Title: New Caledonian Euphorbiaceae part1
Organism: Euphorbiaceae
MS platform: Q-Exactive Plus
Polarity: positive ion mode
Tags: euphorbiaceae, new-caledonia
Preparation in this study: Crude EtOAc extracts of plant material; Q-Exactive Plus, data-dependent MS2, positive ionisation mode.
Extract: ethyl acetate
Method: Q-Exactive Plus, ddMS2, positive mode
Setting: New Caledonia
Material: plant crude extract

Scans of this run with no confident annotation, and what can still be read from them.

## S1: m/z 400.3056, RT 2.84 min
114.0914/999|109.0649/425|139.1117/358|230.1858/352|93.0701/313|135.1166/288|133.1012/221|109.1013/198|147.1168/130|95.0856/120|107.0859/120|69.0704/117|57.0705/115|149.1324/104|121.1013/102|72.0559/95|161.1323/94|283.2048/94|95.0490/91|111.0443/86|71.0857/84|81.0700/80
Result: Low-mass fragments fit 161.1323 C12H17+, 149.1324 C11H17+, 111.0443 C6H7O2+, 109.1013 C8H13+, 107.0859 C8H11+, 95.0856 C7H11+, 93.0701 C7H9+, 81.0700 C6H9+, 71.0857 C5H11+, 69.0704 C5H9+, 57.0705 C4H9+. Formula: undetermined. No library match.

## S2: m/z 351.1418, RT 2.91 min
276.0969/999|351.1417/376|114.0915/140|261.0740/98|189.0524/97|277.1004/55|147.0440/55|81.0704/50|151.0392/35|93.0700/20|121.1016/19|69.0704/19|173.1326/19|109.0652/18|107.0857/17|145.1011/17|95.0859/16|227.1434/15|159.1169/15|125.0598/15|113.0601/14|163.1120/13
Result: Formula: undetermined. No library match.

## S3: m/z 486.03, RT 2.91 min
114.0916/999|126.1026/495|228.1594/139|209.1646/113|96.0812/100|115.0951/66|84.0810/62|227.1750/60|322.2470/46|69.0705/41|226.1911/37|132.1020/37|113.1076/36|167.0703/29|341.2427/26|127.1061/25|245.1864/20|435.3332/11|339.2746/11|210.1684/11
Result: Low-mass fragments fit 114.0916 C6H12NO+, 96.0812 C6H10N+, 84.0810 C5H10N+. Formula: undetermined. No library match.

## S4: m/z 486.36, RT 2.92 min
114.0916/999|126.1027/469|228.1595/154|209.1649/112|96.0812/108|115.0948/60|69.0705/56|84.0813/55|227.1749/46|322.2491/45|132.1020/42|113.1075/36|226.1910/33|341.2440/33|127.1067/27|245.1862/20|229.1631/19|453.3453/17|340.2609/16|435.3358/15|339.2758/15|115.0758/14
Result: Low-mass fragments fit 114.0916 C6H12NO+, 96.0812 C6H10N+, 84.0813 C5H10N+, 69.0705 C5H9+. Formula: undetermined. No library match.

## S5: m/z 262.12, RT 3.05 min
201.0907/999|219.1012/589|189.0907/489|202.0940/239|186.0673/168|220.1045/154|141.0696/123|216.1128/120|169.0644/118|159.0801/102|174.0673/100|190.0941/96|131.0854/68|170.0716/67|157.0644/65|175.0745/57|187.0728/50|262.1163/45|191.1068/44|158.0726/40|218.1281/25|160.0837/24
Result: Likely calcium adduct ion: CaC9H22N2O4+.

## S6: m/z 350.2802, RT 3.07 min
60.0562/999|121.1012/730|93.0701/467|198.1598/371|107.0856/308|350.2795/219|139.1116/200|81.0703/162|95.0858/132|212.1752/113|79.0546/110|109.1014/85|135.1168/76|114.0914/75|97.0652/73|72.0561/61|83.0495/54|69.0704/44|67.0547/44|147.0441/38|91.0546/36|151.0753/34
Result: Low-mass fragments fit 109.1014 C8H13+, 107.0856 C8H11+, 97.0652 C6H9O+, 95.0858 C7H11+, 93.0701 C7H9+, 83.0495 C5H7O+, 81.0703 C6H9+, 79.0546 C6H7+. Formula: undetermined. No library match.

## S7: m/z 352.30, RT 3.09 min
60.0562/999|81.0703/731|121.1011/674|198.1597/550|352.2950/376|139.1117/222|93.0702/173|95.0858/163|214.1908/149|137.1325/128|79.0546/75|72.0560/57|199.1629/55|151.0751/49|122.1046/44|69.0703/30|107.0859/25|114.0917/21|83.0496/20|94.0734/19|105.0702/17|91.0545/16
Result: Low-mass fragments fit 137.1325 C10H17+, 95.0858 C7H11+, 93.0702 C7H9+, 81.0703 C6H9+, 79.0546 C6H7+. Formula: undetermined. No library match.

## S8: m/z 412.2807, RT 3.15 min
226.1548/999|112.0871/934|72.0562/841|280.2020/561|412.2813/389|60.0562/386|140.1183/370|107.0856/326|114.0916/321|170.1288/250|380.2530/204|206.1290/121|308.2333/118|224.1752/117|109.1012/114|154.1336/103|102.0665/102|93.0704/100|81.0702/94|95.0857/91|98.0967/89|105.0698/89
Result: Low-mass fragments fit 154.1336 C8H16N3+, 114.0916 C6H12NO+, 109.1012 C8H13+, 107.0856 C8H11+, 105.0698 C8H9+, 98.0967 C6H12N+, 95.0857 C7H11+, 93.0704 C7H9+, 81.0702 C6H9+. Formula: undetermined. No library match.

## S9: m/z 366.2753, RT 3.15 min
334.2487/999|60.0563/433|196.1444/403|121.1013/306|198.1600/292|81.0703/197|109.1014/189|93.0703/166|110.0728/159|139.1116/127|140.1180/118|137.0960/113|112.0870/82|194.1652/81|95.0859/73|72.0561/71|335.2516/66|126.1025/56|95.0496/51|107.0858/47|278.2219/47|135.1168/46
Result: Low-mass fragments fit 140.1180 C7H14N3+, 126.1025 C6H12N3+, 109.1014 C8H13+, 95.0859 C7H11+, 95.0496 C6H7O+, 93.0703 C7H9+, 81.0703 C6H9+. Formula: undetermined. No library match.

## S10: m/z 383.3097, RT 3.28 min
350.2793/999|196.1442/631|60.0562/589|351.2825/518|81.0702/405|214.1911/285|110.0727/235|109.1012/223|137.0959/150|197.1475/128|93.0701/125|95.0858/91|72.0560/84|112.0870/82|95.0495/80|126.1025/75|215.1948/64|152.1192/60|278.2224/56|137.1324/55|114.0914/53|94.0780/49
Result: Low-mass fragments fit 137.1324 C10H17+, 126.1025 C6H12N3+, 109.1012 C8H13+, 95.0858 C7H11+, 95.0495 C6H7O+, 93.0701 C7H9+, 81.0702 C6H9+. Formula: undetermined. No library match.

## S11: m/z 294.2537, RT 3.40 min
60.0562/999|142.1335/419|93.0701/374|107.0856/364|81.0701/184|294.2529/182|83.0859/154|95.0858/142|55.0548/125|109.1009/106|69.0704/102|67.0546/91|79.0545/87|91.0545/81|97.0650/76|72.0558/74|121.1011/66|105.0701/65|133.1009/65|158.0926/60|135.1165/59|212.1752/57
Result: Low-mass fragments fit 142.1335 C7H16N3+, 109.1009 C8H13+, 107.0856 C8H11+, 105.0701 C8H9+, 97.0650 C6H9O+, 95.0858 C7H11+, 93.0701 C7H9+, 91.0545 C7H7+, 83.0859 C6H11+, 81.0701 C6H9+, 79.0545 C6H7+, 69.0704 C5H9+, 67.0546 C5H7+, 55.0548 C4H7+. Formula: undetermined. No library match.

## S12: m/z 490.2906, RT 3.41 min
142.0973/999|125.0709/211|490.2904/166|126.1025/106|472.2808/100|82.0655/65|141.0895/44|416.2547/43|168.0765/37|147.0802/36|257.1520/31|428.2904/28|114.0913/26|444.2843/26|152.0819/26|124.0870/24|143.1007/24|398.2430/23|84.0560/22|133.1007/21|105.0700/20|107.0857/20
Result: Low-mass fragments fit 142.0973 C6H12N3O+, 126.1025 C6H12N3+, 82.0655 C5H8N+. Formula: undetermined. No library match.

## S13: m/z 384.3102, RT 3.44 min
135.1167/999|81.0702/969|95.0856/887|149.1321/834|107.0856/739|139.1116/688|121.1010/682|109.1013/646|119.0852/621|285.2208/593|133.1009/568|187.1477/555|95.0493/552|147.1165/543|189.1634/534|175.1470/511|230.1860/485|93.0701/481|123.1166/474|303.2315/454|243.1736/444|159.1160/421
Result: Low-mass fragments fit 149.1321 C11H17+, 119.0852 C9H11+, 109.1013 C8H13+, 107.0856 C8H11+, 95.0856 C7H11+, 95.0493 C6H7O+, 93.0701 C7H9+, 81.0702 C6H9+. Formula: undetermined. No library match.

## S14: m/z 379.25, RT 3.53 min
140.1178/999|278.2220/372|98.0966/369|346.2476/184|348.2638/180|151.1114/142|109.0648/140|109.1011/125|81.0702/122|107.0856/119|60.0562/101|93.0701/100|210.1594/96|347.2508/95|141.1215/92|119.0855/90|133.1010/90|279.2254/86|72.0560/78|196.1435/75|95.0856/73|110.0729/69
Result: Low-mass fragments fit 140.1178 C7H14N3+, 119.0855 C9H11+, 109.1011 C8H13+, 107.0856 C8H11+, 98.0966 C6H12N+, 95.0856 C7H11+, 93.0701 C7H9+, 81.0702 C6H9+. Formula: undetermined. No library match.

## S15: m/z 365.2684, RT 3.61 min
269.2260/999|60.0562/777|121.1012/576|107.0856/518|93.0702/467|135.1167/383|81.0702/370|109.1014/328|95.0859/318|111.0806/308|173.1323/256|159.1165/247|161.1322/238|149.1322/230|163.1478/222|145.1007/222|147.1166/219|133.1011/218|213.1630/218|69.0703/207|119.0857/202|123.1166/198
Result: Low-mass fragments fit 173.1323 C13H17+, 163.1478 C12H19+, 161.1322 C12H17+, 159.1165 C12H15+, 149.1322 C11H17+, 145.1007 C11H13+, 119.0857 C9H11+, 109.1014 C8H13+, 107.0856 C8H11+, 95.0859 C7H11+, 93.0702 C7H9+, 81.0702 C6H9+, 69.0703 C5H9+. Formula: undetermined. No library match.
